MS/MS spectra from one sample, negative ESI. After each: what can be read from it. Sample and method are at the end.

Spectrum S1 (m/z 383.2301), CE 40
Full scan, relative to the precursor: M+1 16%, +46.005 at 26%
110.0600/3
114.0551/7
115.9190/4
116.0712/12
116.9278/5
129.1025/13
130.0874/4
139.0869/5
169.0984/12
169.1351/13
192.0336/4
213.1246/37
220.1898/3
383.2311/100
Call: Low-mass fragments fit 130.0874 C6H12NO2-, 116.0712 C5H10NO2-, 114.0551 C5H8NO2-. Elutes at 4.1 min.

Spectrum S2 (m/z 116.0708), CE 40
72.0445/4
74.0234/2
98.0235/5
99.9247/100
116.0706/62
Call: Ion formula C5H10NO2-; adduct and structure open. Possibly formed in the source. The spectrum may be mixed. Elutes at 4.1 min.

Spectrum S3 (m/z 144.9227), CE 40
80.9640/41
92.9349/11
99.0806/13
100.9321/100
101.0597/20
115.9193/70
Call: Likely inorganic or metal-containing ion. Elutes at 4.1 min.

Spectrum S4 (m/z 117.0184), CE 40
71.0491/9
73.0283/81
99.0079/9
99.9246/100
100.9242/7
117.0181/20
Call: Tentatively Succinic acid, O=C(O)CCC(=O)O (C4H6O4, [M-H]-). The spectrum may be mixed. Elutes at 4.1 min.

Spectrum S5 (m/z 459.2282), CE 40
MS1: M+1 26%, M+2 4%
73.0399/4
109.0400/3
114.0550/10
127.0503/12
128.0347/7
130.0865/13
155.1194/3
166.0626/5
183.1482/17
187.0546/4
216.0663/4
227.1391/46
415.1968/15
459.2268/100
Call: Ion C20H35N4O6S-, likely [M-H]- of C20H36N4O6S; structure open. This scan alone may not settle the call. Elutes at 4.1 min.

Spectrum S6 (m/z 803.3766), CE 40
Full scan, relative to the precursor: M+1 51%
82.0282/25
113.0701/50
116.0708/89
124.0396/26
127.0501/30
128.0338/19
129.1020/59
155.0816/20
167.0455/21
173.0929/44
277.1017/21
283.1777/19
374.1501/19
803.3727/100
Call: Low-mass fragments fit 116.0708 C5H10NO2-. Elutes at 4.1 min.

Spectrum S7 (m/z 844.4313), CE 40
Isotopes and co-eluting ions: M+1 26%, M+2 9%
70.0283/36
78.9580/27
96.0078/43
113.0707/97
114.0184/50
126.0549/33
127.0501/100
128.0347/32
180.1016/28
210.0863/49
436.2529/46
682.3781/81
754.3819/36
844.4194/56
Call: Mass differences fit C6H10O5 to 682.3781. Low-mass fragments fit 128.0347 C5H6NO3-, 114.0184 C4H4NO3-, 70.0283 C3H4NO-. Elutes at 4.1 min.

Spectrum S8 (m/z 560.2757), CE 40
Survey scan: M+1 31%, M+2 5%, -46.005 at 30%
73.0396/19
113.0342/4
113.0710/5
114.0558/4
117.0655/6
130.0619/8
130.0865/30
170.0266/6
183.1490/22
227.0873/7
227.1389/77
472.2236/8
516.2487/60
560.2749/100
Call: Ion formula probably C24H42N5O8S-. Elutes at 4.1 min.

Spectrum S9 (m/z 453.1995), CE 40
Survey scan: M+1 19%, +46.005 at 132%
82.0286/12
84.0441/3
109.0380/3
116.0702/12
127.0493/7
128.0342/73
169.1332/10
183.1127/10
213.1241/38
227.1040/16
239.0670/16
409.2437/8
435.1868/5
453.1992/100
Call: Likely magnesium adduct ion: MgC18H36NO8Cl-. Elutes at 4.1 min.

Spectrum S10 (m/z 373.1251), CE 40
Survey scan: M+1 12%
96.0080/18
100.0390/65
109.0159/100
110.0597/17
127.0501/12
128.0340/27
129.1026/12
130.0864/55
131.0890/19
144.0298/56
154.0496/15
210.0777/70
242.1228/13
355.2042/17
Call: Formula candidates: C15H21N2O9-, score 0.53. The first would be C15H22N2O9 as [M-H]-. Low-mass fragments fit 128.0340 C5H6NO3-, 96.0080 C4H2NO2-. Elutes at 4.1 min.

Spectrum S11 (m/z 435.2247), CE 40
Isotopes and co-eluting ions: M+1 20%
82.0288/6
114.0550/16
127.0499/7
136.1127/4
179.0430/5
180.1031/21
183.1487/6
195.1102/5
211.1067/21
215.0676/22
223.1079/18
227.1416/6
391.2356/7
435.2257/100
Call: Low-mass fragments fit 136.1127 C9H14N-, 114.0550 C5H8NO2-. Elutes at 4.1 min.

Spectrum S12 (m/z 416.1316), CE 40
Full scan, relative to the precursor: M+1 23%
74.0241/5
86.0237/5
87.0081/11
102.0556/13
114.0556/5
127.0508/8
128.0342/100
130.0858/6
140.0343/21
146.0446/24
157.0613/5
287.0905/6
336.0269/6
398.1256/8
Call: Ion C16H22N3O10-, likely [M-H]- of C16H23N3O10; structure open. Elutes at 4.1 min.

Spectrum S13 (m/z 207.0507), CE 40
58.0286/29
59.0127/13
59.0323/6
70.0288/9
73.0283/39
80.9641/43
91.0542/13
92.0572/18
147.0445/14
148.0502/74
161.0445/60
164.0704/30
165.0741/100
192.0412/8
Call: Ion formula C7H11O7-; adduct and structure open. This scan alone may not settle the call. Much of the strong signal is not assigned to this ion. The spectrum may be mixed. Elutes at 4.1 min.

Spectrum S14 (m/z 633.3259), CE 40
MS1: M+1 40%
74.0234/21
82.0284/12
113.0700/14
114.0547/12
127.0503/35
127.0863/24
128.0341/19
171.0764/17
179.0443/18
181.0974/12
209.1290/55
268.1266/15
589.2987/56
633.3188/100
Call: Low-mass fragments fit 128.0341 C5H6NO3-, 114.0547 C5H8NO2-, 74.0234 C2H4NO2-. Commonly read as 74.0234 (glycinate), though other structures fit. Elutes at 4.1 min.

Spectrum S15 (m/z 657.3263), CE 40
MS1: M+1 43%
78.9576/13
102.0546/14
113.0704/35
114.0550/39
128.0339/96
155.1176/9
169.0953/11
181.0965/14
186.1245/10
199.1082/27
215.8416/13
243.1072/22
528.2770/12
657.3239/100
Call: Tentatively CC(NC(=O)C(N)C(C)C)C(=O)N1CCCC1C(=O)NC(Cc1ccccc1)C(=O)N1CCCC1C(=O)NC(CCC(=O)O)C(=O)O or a related isomer (C32H46N6O9, [M-H]-). Elutes at 4.1 min.
Chance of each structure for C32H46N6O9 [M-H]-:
- 0.41 CC(NC(=O)C(N)C(C)C)C(=O)N1CCCC1C(=O)NC(Cc1ccccc1)C(=O)N1CCCC1C(=O)NC(CCC(=O)O)C(=O)O
- 0.59 other

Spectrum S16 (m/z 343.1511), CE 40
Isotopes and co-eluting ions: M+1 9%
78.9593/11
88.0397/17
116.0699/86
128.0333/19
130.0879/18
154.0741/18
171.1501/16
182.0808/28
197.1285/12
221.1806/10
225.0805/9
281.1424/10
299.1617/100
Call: Formula candidates: C16H19N6O3-, score 0.08. Low-mass fragments fit 171.1501 C9H19N2O-, 116.0699 C5H10NO2-, 88.0397 C3H6NO2-. Elutes at 4.1 min.

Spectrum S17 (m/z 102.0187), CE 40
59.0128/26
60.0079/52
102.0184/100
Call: Ion formula probably C3H4NO3-. Elutes at 4.1 min.

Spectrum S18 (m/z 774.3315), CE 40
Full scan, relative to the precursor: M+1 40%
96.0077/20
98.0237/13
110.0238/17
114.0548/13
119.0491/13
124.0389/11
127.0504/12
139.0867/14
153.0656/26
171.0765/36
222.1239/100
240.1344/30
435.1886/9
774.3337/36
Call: Ion formula probably C35H48N7O13-. Elutes at 4.1 min.

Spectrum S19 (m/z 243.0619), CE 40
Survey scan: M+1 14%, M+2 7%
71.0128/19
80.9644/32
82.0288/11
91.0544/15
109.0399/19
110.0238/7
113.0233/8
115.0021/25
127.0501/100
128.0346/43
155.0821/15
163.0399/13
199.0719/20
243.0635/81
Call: Mass differences fit CO2 to 199.0719. Low-mass fragments fit 128.0346 C5H6NO3-, 115.0021 C4H3O4-, 71.0128 C3H3O2-. Elutes at 4.1 min.

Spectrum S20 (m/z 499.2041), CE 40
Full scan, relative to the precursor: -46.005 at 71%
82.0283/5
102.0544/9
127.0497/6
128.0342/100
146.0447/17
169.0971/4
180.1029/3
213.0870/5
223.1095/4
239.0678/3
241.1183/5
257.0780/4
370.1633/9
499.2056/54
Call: Formula candidates: C21H31N4O10-, score 0.23. Low-mass fragments fit 128.0342 C5H6NO3-, 102.0544 C4H8NO2-. Elutes at 4.1 min.

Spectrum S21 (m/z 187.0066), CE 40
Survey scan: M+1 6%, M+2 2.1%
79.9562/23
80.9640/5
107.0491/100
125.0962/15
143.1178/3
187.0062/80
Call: [M-H]- of C7H8O4S, probably p-Cresol sulfate, Cc1ccc(OS(=O)(=O)O)cc1. Elutes at 4.1 min.
Chance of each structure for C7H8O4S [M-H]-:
- 0.72 p-Cresol sulfate, Cc1ccc(OS(=O)(=O)O)cc1
- 0.05 o-cresol sulfate, Cc1ccccc1OS(=O)(=O)O
- 0.23 other

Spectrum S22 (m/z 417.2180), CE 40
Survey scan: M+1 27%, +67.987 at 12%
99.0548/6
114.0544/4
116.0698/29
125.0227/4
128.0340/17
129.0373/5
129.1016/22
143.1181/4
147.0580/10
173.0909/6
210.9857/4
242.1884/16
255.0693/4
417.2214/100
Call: Low-mass fragments fit 128.0340 C5H6NO3-, 116.0698 C5H10NO2-. Elutes at 4.1 min.

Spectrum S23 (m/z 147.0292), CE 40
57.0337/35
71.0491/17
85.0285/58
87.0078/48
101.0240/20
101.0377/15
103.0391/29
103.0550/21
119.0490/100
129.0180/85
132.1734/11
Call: Ion formula C5H7O5-; adduct and structure open. The spectrum may be mixed. Elutes at 4.1 min.

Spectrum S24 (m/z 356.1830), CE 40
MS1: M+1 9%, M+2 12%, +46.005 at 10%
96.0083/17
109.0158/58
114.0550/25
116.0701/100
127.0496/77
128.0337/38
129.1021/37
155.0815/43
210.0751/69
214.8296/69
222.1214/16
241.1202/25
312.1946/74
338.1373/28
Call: Ion formula probably C16H26N3O6-. Another ion of the same compound would help confirm this. Elutes at 4.1 min.

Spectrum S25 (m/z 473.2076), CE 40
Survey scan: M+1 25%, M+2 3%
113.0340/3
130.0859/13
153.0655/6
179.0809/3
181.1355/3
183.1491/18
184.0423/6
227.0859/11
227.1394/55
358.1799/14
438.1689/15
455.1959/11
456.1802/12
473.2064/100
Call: Likely magnesium adduct ion: MgC18H33N4O9-. Elutes at 4.1 min.

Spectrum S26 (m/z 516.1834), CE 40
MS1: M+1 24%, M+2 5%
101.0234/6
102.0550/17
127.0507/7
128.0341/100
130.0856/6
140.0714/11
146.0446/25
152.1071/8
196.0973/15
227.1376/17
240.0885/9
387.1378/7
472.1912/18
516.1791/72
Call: Mass differences fit CO2 to 472.1912. Low-mass fragments fit 140.0714 C7H10NO2-, 128.0341 C5H6NO3-, 102.0550 C4H8NO2-. Elutes at 4.1 min.

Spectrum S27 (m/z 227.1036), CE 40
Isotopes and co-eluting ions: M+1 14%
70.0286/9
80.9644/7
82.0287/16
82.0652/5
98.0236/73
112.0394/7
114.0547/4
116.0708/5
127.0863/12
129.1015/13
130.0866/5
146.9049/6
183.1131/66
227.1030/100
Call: [M-H]- of C10H16N2O4; probably Pyroglutamylvaline, CC(C)C(NC(=O)C1CCC(=O)N1)C(=O)O or a near isomer. Elutes at 4.1 min.
Chance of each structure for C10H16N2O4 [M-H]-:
- 0.72 Pyroglutamylvaline, CC(C)C(NC(=O)C1CCC(=O)N1)C(=O)O
- 0.04 2-[(5-oxopyrrolidine-2-carbonyl)amino]pentanoic acid, CCCC(NC(=O)C1CCC(=O)N1)C(=O)O
- 0.24 other

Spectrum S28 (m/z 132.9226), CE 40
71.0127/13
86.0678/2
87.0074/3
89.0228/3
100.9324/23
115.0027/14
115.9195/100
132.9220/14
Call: No annotation. Elutes at 4.1 min.

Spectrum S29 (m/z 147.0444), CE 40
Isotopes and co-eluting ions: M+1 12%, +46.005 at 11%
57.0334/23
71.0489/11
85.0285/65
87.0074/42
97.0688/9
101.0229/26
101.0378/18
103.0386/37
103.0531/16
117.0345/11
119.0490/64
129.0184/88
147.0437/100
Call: Ion formula C9H7O2-; adduct and structure open. Possibly formed in the source. Elutes at 4.1 min.
